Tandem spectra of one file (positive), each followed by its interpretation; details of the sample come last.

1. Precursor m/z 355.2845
81.0705:51[C6H9+] 95.0860:64[C7H11+] 109.1010:65[C8H13+] 123.1163:48[C9H15+] 133.1006:50[C10H13+] 137.1325:36[C10H17+] 147.1168:42[C11H15+] 161.1325:35[C12H17+ (loss of C9H22O4)] 245.2260:64[C18H29+ (loss of C3H10O4)] 263.2364:100[C18H31O+ (loss of C3H8O3)]
Result: Ion C21H39O4+, likely [M+H]+ of C21H38O4; structure open. tR 487 s.

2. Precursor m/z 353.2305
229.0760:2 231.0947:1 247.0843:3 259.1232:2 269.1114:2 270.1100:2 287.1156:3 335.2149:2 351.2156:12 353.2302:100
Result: Best ion formula, uncertain: C18H34NaO5+. tR 312 s.

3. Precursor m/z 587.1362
449.0824:11[C22H18NaO9+ (loss of C4H10O5)] 479.0952:16 497.1091:18[C25H21O11+ (loss of CH7NaO3)] 509.1007:10 527.1132:16 551.1154:30 552.1237:11 569.1272:100[C26H26NaO13+ (loss of H2O)] 570.1283:34 587.1371:91[C26H28NaO14+ precursor]
Result: Tentatively Schaftoside, O=c1cc(-c2ccc(O)cc2)oc2c(C3OCC(O)C(O)C3O)c(O)c(C3OC(CO)C(O)C(O)C3O)c(O)c12 (C26H28O14, [M+Na]+). tR 213 s.
Structure candidates for C26H28O14 [M+Na]+, most likely first: 0.59 Schaftoside, O=c1cc(-c2ccc(O)cc2)oc2c(C3OCC(O)C(O)C3O)c(O)c(C3OC(CO)C(O)C(O)C3O)c(O)c12; 0.11 Isoschaftoside, O=c1cc(-c2ccc(O)cc2)oc2c(C3OC(CO)C(O)C(O)C3O)c(O)c(C3OCC(O)C(O)C3O)c(O)c12; 0.03 COc1ccc(-c2cc(=O)c3c(O)c(C4OCC(O)C(O)C4O)c(O)c(C4OCC(O)C(O)C4O)c3o2)cc1O; 0.27 other

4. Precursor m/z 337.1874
114.1029:3 119.0486:8[C8H7O+] 131.1299:4 147.0436:18[C9H7O2+ (loss of C7H18N4O2)] 175.0387:49[C10H7O3+ (loss of C6H18N4O)] 176.0425:6 207.0651:100[C11H11O4+ (loss of C5H14N4)] 208.0686:11 337.1876:11[C16H25N4O4+ precursor]
Result: Tentatively Sinapoylagmatine, COc1cc(C=CC(=O)NCCCCN=C(N)N)cc(OC)c1O (C16H24N4O4, [M+H]+). Class: Cinnamic acids and derivatives. tR 198 s.
Structure candidates for C16H24N4O4 [M+H]+, most likely first: 0.66 Sinapoylagmatine, COc1cc(C=CC(=O)NCCCCN=C(N)N)cc(OC)c1O; 0.34 other

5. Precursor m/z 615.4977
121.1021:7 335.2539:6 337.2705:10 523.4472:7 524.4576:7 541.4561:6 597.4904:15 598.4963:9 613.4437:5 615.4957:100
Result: Best ion formula, uncertain: C39H67O5+. tR 543 s.

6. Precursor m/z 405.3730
111.0432:18[C6H7O2+] 124.0517:10[C7H8O2+•] 405.3728:100[C27H49O2+ precursor]
Result: [M+H]+ of C27H48O2; a weak lead is 5-henicosylbenzene-1,3-diol, CCCCCCCCCCCCCCCCCCCCCc1cc(O)cc(O)c1 or something close to it. Class: Phenols. This scan alone may not settle the call. tR 635 s.
Structure candidates for C27H48O2 [M+H]+, most likely first: 0.68 5-henicosylbenzene-1,3-diol, CCCCCCCCCCCCCCCCCCCCCc1cc(O)cc(O)c1; 0.32 other

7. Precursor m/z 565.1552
295.0603:30[C17H11O5+] 325.0708:41[C18H13O6+] 337.0713:31[C19H13O6+] 349.0708:42 379.0814:73 391.0812:74 409.0917:100 427.1025:63[C22H19O9+ (loss of C4H10O5)] 481.1138:39[C25H21O10+ (loss of CH8O4)] 511.1240:53[C26H23O11+ (loss of 3 H2O)]
Result: Composition C26H29O14+; not identified further. tR 213 s.

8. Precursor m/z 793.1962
207.0669:11 551.1138:10[C26H24NaO12+] 569.1293:18[C28H25O13+] 587.1313:9[C35H23O9+] 757.1782:16 758.1741:10 775.1854:61[C37H36NaO17+ (loss of H2O)] 776.1859:30 777.1945:8 793.1938:100[C37H38NaO18+ precursor]
Result: [M+Na]+ of C37H38O18; a weak lead is COc1cc(C=CC(=O)OC2C(c3c(O)c(C4OC(CO)C(O)C(O)C4O)c4oc(-c5ccc(O)cc5)cc(=O)c4c3O)OCC(O)C2O)cc(OC)c1O or something close to it. tR 235 s.

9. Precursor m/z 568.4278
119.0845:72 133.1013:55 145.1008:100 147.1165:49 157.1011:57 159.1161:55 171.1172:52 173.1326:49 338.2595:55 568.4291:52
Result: By mass alone: 173.1326 C13H17+, 171.1172 C13H15+, 157.1011 C12H13+, 147.1165 C11H15+, 145.1008 C11H13+, 133.1013 C10H13+. Formula: undetermined. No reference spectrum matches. tR 579 s.

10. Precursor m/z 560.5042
250.2534:9[C17H32N+] 262.2531:100[C18H32N+] 263.2561:20 280.2641:20[C18H34NO+] 281.2654:4 542.4929:4[C36H64NO2+ (loss of H2O)]
Result: A weak lead: Cer 36:4;O2, C36H65NO3, [M+H]+. tR 636 s.

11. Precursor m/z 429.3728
149.0952:9[C10H13O+] 163.1119:11[C11H15O+] 164.0834:13[C10H12O2+•] 165.0911:100[C10H13O2+] 166.0955:11 177.0915:15[C11H13O2+] 191.1055:12 205.1222:17[C13H17O2+] 219.1382:7[C14H19O2+] 429.3721:12[C29H49O2+ precursor]
Result: Ion C29H49O2+, likely [M+H]+ of C29H48O2; structure open. Class: Prenol lipids. tR 603 s.
Structure candidates for C29H48O2 [M+H]+, most likely first: 0.30 C=C(C)CCCC(C)CCCC(C)CCCC1(C)CCc2c(C)c(O)c(C)c(C)c2O1; 0.03 C=C(C)C(CCC(C)CCCC(C)C)CCC1(C)CCc2c(C)c(O)c(C)c(C)c2O1; 0.67 other

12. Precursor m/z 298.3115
102.0919:3[C5H12NO+ (loss of C14H28)] 238.2563:3 256.2645:21[C16H34NO+ (loss of C3H6)] 257.2654:5 298.3108:100[C19H40NO+ precursor]
Result: Ion C19H40NO+, likely [M+H]+ of C19H39NO; structure open. tR 554 s.

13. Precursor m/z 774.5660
184.0735:100[C5H15NO4P+] 185.0773:5 615.4992:13[C39H67O5+ (loss of C3H14NO4P)] 616.5032:4 756.5502:14 757.5590:6
Result: A weak lead: PC 34:2;O, C42H80NO9P, [M+H]+. tR 583 s.

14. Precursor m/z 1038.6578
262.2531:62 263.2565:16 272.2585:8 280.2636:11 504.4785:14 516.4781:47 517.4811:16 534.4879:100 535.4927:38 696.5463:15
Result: Ion C52H96NO19+, likely [M+H]+ of C52H95NO19; structure open. tR 559 s.

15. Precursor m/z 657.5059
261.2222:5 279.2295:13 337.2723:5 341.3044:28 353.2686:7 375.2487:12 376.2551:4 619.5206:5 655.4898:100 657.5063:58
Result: Composition C39H70NaO6+; not identified further. tR 646 s.

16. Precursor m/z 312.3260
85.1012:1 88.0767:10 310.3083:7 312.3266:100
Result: Composition C20H42NO+; not identified further. This scan alone may not settle the call. tR 564 s.

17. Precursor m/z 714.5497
250.2532:11[C17H32N+] 262.2532:100[C18H32N+] 263.2565:19 280.2640:15[C18H34NO+] 304.2642:13[C20H34NO+] 516.4777:26[C34H62NO2+ (loss of C6H14O7)] 517.4809:12 534.4889:25[C34H64NO3+ (loss of C6H12O6)] 535.4898:9 696.5411:10[C40H74NO8+ (loss of H2O)]
Result: A weak lead: HexCer 34:2;O3, C40H75NO9, [M+H]+. tR 594 s.

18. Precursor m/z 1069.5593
127.0395:9[C6H7O3+] 141.0191:8[C6H5O4+] 145.0499:34[C6H9O4+] 203.1780:9 217.1961:11 405.3510:25[C30H45+] 406.3579:9 423.3619:100[C30H47O+] 424.3672:28 567.4057:13
Result: [M+H]+ of C54H84O21; probably Soyasaponin bg, CC1=C(O)C(=O)CC(OC2CC(C)(C)CC3C4=CCC5C6(C)CCC(OC7OC(C(=O)O)C(O)C(O)C7OC7OC(CO)C(O)C(O)C7OC7OC(C)C(O)C(O)C7O)C(C)(CO)C6CCC5(C)C4(C)CCC23C)O1 or a near isomer. tR 366 s.
Structure candidates for C54H84O21 [M+H]+, most likely first: 0.71 Soyasaponin bg, CC1=C(O)C(=O)CC(OC2CC(C)(C)CC3C4=CCC5C6(C)CCC(OC7OC(C(=O)O)C(O)C(O)C7OC7OC(CO)C(O)C(O)C7OC7OC(C)C(O)C(O)C7O)C(C)(CO)C6CCC5(C)C4(C)CCC23C)O1; 0.29 other

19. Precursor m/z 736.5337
184.0726:2 304.2640:1[C20H34NO+] 306.2785:2[C20H36NO+] 308.2951:7[C20H38NO+] 309.2959:1 601.5240:1 733.5609:2 736.5341:100[C40H75NNaO9+ precursor]
Result: A weak lead: HexCer 34:2;O3, C40H75NO9, [M+Na]+. Another ion of the same compound would help confirm this. tR 597 s.

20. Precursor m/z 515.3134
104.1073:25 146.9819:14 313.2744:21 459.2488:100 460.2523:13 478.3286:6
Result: Precursor loses C4H8 to 459.2488. By mass alone: 104.1073 C5H14NO+. Formula: undetermined. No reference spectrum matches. tR 421 s.

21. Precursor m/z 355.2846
81.0708:55[C6H9+] 95.0858:88[C7H11+] 109.1009:65[C8H13+] 121.1014:48[C9H13+] 123.1166:42[C9H15+] 133.1010:51[C10H13+] 135.1167:38[C10H15+] 149.1316:37[C11H17+] 245.2265:73[C18H29+ (loss of C3H10O4)] 263.2372:100[C18H31O+ (loss of C3H8O3)]
Result: Ion C21H39O4+, likely [M+H]+ of C21H38O4; structure open. tR 402 s.

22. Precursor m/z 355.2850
81.0703:61[C6H9+] 95.0861:97[C7H11+] 107.0855:43[C8H11+] 109.1009:83[C8H13+] 121.1010:50[C9H13+] 123.1175:49[C9H15+] 133.1006:61[C10H13+] 161.1324:45[C12H17+ (loss of C9H22O4)] 245.2261:55[C18H29+ (loss of C3H10O4)] 263.2375:100[C18H31O+ (loss of C3H8O3)]
Result: Ion C21H39O4+, likely [M+H]+ of C21H38O4; structure open. tR 433 s.

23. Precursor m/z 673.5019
337.2354:8[C18H34NaO4+] 338.2403:2 393.2620:3 394.2644:1 671.4896:1 673.5019:100[C39H70NaO7+ precursor]
Result: Best ion formula, uncertain: C39H70NaO7+. tR 600 s.

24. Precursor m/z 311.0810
92.0497:17[C6H6N+ from *c1ccc(N)cc1] 108.0445:34[C6H6NO+] 154.0609:11[C6H8N3O2+ from *Nc1cc(OC)nc(OC)n1] 155.0683:7 156.0114:39[C6H6NO2S+ from *S(=O)(=O)c1ccc(N)cc1] 156.0766:100[C6H10N3O2+ from *Nc1cc(OC)nc(OC)n1] 157.0794:7 218.0231:8[C6H8N3O4S+ from *S(=O)(=O)Nc1cc(OC)nc(OC)n1] 245.1034:12[C12H13N4O2+ (loss of H2O2S)] 311.0812:20[C12H15N4O4S+ precursor]
Result: [M+H]+ of C12H14N4O4S, probably Sulfadimethoxine, COc1cc(NS(=O)(=O)c2ccc(N)cc2)nc(OC)n1. tR 261 s.
Structure candidates for C12H14N4O4S [M+H]+, most likely first: 0.79 Sulfadimethoxine, COc1cc(NS(=O)(=O)c2ccc(N)cc2)nc(OC)n1; 0.09 sulphamoprine, COc1cc(OC)nc(NS(=O)(=O)c2ccc(N)cc2)n1; 0.05 Sulfadoxine, COc1ncnc(NS(=O)(=O)c2ccc(N)cc2)c1OC; 0.07 other

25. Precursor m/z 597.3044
98.9835:3 121.1007:3 155.0102:12[C3H8O5P+] 173.0196:5 261.0366:4 263.2379:8[C18H31O+] 335.0758:3 337.2744:100[C21H37O3+] 338.2778:26
Result: A weak lead: LPI 18:2, C27H49O12P, [M+H]+. tR 393 s.

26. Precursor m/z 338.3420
83.0864:55[C6H11+] 95.0859:40[C7H11+] 97.1017:48[C7H13+] 100.0764:39[C5H10NO+] 114.0918:55[C6H12NO+] 121.1010:53[C9H13+] 135.1165:76[C10H15+] 149.1318:38[C11H17+ (loss of C11H27NO)] 303.3046:44[C22H39+ (loss of H2O + NH3)] 338.3409:100[C22H44NO+ precursor]
Result: Ion C22H44NO+, likely [M+H]+ of C22H43NO; structure open. tR 582 s.

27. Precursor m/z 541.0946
293.0424:100[C15H10NaO5+] 294.0434:13 298.0034:4 455.0966:13 497.1022:11 541.0949:32[C24H22NaO13+ precursor]
Result: [M+Na]+ of C24H22O13; probably O=C(O)CC(=O)OCC1OC(Oc2cc(O)c3c(=O)cc(-c4ccc(O)cc4)oc3c2)C(O)C(O)C1O or a near isomer. tR 253 s.
Structure candidates for C24H22O13 [M+Na]+, most likely first: 0.16 O=C(O)CC(=O)OCC1OC(Oc2cc(O)c3c(=O)cc(-c4ccc(O)cc4)oc3c2)C(O)C(O)C1O; 0.06 Malonylgenistin, O=C(O)CC(=O)OCC1OC(Oc2cc(O)c3c(=O)c(-c4ccc(O)cc4)coc3c2)C(O)C(O)C1O; 0.78 other

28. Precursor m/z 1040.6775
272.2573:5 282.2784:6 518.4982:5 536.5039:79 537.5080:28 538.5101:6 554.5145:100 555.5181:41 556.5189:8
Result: Best ion formula, uncertain: C52H98NO19+. Much of the strong signal is not assigned to this ion. tR 569 s.

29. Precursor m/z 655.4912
119.0845:1 279.2326:1[C18H31O2+] 319.2247:3[C18H32NaO3+] 337.2705:1[C19H38NaO3+] 339.2903:5[C21H39O3+] 353.2691:2[C21H37O4+] 375.2492:1[C21H36NaO4+] 615.4977:2 617.5208:1 655.4915:100[C39H68NaO6+ precursor]
Result: Best ion formula, uncertain: C39H68NaO6+. tR 623 s.

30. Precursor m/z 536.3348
104.1069:15[C5H14NO+] 124.9994:8[C2H6O4P+] 184.0739:100[C5H15NO4P+] 185.0744:9 258.1067:4 335.0271:3 481.0901:9 500.2430:5 518.3234:29[C26H49NO7P+ (loss of H2O)] 519.3274:10
Result: Ion C26H51NO8P+, likely [M+H]+ of C26H50NO8P; structure open. tR 347 s.

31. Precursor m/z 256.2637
69.0689:5[C5H9+ (loss of C11H25NO)] 70.0654:10[C4H8N+ (loss of C12H26O)] 83.0857:7[C6H11+ (loss of C10H23NO)] 84.0823:11 97.1028:6 98.0953:3 214.2151:3 238.2526:18[C16H32N+ (loss of H2O)] 239.2550:3 256.2625:100[C16H34NO+ precursor]
Result: Ion C16H34NO+, likely [M+H]+ of C16H33NO; structure open. This scan alone may not settle the call. tR 554 s.

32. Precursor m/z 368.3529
109.1004:6[C8H13+] 309.2796:100[C20H37O2+ (loss of C3H9N)] 310.2803:15 311.2831:6 368.3528:12[C23H46NO2+ precursor]
Result: Ion C23H46NO2+, likely [M]+ of C23H46NO2; structure open. tR 473 s.

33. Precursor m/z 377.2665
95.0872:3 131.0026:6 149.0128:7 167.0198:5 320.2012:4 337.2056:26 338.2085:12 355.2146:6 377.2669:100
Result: Composition C21H38NaO4+; not identified further. Another ion of the same compound would help confirm this. tR 488 s.

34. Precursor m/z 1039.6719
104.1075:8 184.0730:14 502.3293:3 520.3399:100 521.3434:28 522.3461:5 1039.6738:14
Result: Best ion formula, uncertain: C52H101N2O14P2+. Much of the strong signal is not assigned to this ion. tR 409 s.

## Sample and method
Source given for the study: food metagenome
Acquired on: maXis
Preparation in this study: Ethanol extraction of food samples; C18 reversed-phase UHPLC on a Bruker maXis Impact, positive-mode LC-MS/MS.
This injection: extract: ethanol; food group: Wheat_rolled_cooked_NS_as_to_fat_added_in_cooking; method: C18 RP-UHPLC, positive mode, maXis Impact; material: semolina flour
Project: GFOP - Food - Plate15 grain
